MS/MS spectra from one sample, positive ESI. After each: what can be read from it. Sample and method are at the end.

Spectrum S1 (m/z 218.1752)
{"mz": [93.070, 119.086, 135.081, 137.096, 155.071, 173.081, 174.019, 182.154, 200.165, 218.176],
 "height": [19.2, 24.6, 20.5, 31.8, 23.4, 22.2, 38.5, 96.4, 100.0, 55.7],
 "label": ["C7H9+", "C9H11+ (loss of C2H13NO3)", "", "C9H13O+ (loss of C2H11NO2)", "", "", "", "C11H20NO+ (loss of 2 H2O)", "C11H22NO2+ (loss of H2O)", "precursor"]}
What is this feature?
Ion C11H24NO3+, likely [M+H]+ of C11H23NO3; structure open. RT 2.0 min.
Chance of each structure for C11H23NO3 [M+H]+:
- 0.14 11-amino-10-hydroxyundecanoic acid, NCC(O)CCCCCCCCC(=O)O
- 0.07 11-amino-6-hydroxyundecanoic acid, NCCCCCC(O)CCCCC(=O)O
- 0.79 none of these

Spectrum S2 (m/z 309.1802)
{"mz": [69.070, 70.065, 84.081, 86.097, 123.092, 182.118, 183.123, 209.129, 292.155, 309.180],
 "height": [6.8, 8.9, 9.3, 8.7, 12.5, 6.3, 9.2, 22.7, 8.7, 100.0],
 "label": ["C5H9+", "C4H8N+", "C5H10N+", "C5H12N+", "C7H11N2+", "C10H16NO2+", "", "C11H17N2O2+", "C16H22NO4+ (loss of NH3)", "precursor"]}
Best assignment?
Ion formula probably C16H25N2O4+. A better scan would help confirm this. RT 2.1 min.

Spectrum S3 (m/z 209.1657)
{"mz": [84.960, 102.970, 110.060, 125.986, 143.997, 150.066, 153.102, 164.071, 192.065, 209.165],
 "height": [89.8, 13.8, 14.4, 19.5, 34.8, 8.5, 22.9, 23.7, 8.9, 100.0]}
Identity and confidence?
Ion formula probably C12H21N2O+. This spectrum alone may not be enough to confirm it. Much of the strong signal is not assigned to this ion. RT 2.1 min.

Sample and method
Species: Rattus norvegicus
Acquired on: Q Exactive
Sample metadata: material: feces
Project: ONR RatStudy
